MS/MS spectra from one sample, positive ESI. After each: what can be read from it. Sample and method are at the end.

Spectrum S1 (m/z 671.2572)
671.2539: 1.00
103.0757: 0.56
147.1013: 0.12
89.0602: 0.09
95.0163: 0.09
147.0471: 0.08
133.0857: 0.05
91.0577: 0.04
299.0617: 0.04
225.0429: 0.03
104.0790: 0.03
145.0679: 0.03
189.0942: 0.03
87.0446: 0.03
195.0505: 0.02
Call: By mass alone: 103.0757 C5H11O2+, 89.0602 C4H9O2+. Possible markers: 89.0602 (polyethylene glycol unit). Candidate ion formulas, none certain: C28H47O16S+ 0.09. Observed at 8.8 min.

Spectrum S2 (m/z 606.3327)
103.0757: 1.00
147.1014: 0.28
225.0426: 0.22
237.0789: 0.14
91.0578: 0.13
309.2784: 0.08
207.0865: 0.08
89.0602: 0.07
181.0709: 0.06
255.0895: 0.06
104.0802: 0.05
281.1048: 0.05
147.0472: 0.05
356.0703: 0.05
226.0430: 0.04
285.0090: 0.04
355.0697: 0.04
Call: By mass alone: 103.0757 C5H11O2+, 89.0602 C4H9O2+. Observed at 8.8 min.

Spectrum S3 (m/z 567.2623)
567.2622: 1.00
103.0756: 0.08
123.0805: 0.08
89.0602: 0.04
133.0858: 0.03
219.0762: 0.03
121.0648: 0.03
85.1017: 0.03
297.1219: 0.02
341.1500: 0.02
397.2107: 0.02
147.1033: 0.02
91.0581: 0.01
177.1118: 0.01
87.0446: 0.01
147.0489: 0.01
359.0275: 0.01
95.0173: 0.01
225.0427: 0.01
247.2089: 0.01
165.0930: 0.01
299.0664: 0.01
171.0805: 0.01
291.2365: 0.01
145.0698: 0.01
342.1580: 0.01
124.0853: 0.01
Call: By mass alone: 103.0756 C5H11O2+, 89.0602 C4H9O2+, 87.0446 C4H7O2+, 85.1017 C6H13+. Possible markers: 89.0602 (polyethylene glycol unit). Observed at 8.8 min.

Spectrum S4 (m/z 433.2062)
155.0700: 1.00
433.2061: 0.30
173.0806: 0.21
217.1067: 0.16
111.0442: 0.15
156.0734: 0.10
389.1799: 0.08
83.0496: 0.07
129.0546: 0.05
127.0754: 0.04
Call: Tentatively 1,4,7,14,17,20-hexaoxacyclohexacosane-8,13,21,26-tetrone, O=C1CCCCC(=O)OCCOCCOC(=O)CCCCC(=O)OCCOCCO1 (C20H32O10, [M+H]+). Likely class: Carboxylic acids and derivatives. Observed at 8.8 min.
Fragment ions: 83.0496 = C5H7O+; 111.0442 = C6H7O2+; 127.0754 = C7H11O2+; 129.0546 = C6H9O3+; 173.0806 = C8H13O4+; 217.1067 = C10H17O5+; 389.1799 = C18H29O9+; 433.2061 = C20H33O10+ precursor
Structure candidates for C20H32O10 [M+H]+, most likely first: 1,4,7,14,17,20-hexaoxacyclohexacosane-8,13,21,26-tetrone, O=C1CCCCC(=O)OCCOCCOC(=O)CCCCC(=O)OCCOCCO1 (0.67); none of these (0.33)

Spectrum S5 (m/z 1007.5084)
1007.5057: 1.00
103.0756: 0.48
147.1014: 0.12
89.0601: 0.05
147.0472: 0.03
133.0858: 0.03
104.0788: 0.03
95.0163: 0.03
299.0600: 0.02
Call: By mass alone: 103.0756 C5H11O2+, 89.0601 C4H9O2+. Observed at 8.8 min.

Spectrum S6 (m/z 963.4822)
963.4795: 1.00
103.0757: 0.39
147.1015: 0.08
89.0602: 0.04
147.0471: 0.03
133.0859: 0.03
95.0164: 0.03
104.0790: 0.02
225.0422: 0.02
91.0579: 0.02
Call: By mass alone: 103.0757 C5H11O2+, 89.0602 C4H9O2+. Observed at 8.8 min.

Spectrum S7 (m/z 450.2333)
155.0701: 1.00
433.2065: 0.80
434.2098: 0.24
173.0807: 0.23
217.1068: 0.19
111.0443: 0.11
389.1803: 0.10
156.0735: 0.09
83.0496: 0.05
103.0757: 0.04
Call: [M+NH4]+ of C20H32O10, probably 1,4,7,14,17,20-hexaoxacyclohexacosane-8,13,21,26-tetrone, O=C1CCCCC(=O)OCCOCCOC(=O)CCCCC(=O)OCCOCCO1. Observed at 8.9 min.
Fragment ions: 83.0496 = C5H7O+; 103.0757 = C5H11O2+; 111.0443 = C6H7O2+; 173.0807 = C8H13O4+; 217.1068 = C10H17O5+; 389.1803 = C18H29O9+; 433.2065 = C20H33O10+
Structure candidates for C20H32O10 [M+NH4]+, most likely first: 1,4,7,14,17,20-hexaoxacyclohexacosane-8,13,21,26-tetrone, O=C1CCCCC(=O)OCCOCCOC(=O)CCCCC(=O)OCCOCCO1 (0.74); none of these (0.26)

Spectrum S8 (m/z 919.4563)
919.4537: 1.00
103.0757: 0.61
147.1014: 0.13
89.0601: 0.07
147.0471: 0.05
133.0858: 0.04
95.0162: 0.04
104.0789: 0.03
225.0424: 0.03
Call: By mass alone: 103.0757 C5H11O2+, 89.0601 C4H9O2+. Observed at 8.9 min.

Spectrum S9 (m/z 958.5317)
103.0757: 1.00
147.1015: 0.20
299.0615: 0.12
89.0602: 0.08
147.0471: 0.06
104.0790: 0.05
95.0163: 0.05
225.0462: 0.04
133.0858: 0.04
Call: By mass alone: 103.0757 C5H11O2+, 89.0602 C4H9O2+. Observed at 9.0 min.

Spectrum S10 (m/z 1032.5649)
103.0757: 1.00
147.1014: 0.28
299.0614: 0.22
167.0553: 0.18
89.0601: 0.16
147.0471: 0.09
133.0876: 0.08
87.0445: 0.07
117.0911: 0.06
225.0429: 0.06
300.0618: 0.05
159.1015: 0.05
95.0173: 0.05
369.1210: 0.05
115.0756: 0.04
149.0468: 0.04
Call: By mass alone: 103.0757 C5H11O2+, 89.0601 C4H9O2+, 87.0445 C4H7O2+. Possible markers: 89.0601 (polyethylene glycol unit). Observed at 9.0 min.

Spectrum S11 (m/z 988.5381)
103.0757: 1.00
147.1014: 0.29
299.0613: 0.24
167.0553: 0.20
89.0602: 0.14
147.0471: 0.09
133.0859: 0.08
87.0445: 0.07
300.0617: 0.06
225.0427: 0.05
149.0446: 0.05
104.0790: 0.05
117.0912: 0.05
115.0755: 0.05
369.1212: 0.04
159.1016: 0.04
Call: By mass alone: 103.0757 C5H11O2+, 89.0602 C4H9O2+, 87.0445 C4H7O2+. Observed at 9.0 min.

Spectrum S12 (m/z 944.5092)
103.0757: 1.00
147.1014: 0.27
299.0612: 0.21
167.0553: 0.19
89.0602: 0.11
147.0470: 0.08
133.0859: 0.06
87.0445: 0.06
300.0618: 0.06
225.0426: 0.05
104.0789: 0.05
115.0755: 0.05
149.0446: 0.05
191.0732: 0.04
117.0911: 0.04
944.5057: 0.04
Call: By mass alone: 103.0757 C5H11O2+, 89.0602 C4H9O2+, 87.0445 C4H7O2+. Observed at 9.1 min.

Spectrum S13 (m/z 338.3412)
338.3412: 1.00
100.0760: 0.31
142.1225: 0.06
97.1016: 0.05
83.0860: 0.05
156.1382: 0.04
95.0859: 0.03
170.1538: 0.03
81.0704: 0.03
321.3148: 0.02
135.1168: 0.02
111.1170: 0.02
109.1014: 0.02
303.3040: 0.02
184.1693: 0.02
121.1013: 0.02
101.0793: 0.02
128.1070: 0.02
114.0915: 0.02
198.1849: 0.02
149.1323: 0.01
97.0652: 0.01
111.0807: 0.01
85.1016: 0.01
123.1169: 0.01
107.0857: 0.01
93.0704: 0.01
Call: C22H44NO+; most likely C22H43NO as [M+H]+. No structure assigned. Observed at 9.1 min.
Fragment ions: 81.0704 = C6H9+; 83.0860 = C6H11+; 85.1016 = C6H13+; 93.0704 = C7H9+; 95.0859 = C7H11+; 97.0652 = C6H9O+; 97.1016 = C7H13+; 100.0760 = C5H10NO+; 107.0857 = C8H11+; 109.1014 = C8H13+; 111.0807 = C7H11O+; 111.1170 = C8H15+; 114.0915 = C6H12NO+; 121.1013 = C9H13+; 123.1169 = C9H15+; 128.1070 = C7H14NO+; 135.1168 = C10H15+; 142.1225 = C8H16NO+; 149.1323 = C11H17+; 156.1382 = C9H18NO+; 170.1538 = C10H20NO+; 184.1693 = C11H22NO+; 198.1849 = C12H24NO+; 303.3040 = C22H39+; 321.3148 = C22H41O+; 338.3412 = C22H44NO+ precursor

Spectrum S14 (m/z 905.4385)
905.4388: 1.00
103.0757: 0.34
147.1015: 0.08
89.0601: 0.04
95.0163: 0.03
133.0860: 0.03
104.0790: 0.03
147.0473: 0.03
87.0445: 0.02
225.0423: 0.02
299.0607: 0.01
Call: By mass alone: 103.0757 C5H11O2+, 89.0601 C4H9O2+, 87.0445 C4H7O2+. Observed at 9.1 min.

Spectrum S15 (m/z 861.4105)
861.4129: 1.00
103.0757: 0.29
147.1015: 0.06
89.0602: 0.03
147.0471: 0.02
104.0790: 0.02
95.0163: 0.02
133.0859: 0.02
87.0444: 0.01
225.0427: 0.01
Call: By mass alone: 103.0757 C5H11O2+, 89.0602 C4H9O2+, 87.0444 C4H7O2+. Observed at 9.2 min.

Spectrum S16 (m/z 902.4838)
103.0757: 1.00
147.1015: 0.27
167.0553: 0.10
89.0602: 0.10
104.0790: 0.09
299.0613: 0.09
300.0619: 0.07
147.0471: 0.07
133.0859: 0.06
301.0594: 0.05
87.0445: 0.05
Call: By mass alone: 103.0757 C5H11O2+, 89.0602 C4H9O2+. Observed at 9.2 min.

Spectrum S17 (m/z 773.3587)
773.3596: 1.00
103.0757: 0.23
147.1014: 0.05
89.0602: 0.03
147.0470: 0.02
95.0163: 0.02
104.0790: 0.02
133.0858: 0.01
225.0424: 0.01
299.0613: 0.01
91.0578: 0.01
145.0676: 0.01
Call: By mass alone: 103.0757 C5H11O2+, 89.0602 C4H9O2+. Observed at 9.3 min.

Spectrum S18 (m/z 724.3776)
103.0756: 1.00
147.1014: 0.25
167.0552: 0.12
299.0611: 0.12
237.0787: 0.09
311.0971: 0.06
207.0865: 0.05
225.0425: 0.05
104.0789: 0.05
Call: By mass alone: 103.0756 C5H11O2+. Candidate ion formulas, none certain: C33H58NO16+ 0.10. Observed at 9.3 min.

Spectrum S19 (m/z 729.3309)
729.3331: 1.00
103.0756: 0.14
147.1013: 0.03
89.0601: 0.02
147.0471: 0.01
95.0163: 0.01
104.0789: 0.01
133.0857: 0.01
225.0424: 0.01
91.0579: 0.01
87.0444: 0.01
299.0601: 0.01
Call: By mass alone: 103.0756 C5H11O2+, 89.0601 C4H9O2+. Observed at 9.3 min.

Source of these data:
Sample origin: Homo sapiens
Acquired on: Q Exactive
Preparation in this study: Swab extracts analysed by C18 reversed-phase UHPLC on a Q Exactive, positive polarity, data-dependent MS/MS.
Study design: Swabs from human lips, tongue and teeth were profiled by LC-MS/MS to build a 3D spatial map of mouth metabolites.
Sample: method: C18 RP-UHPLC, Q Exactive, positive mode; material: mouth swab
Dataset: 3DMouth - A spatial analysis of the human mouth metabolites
Keywords: Human, Swab, Mouth, Teeth
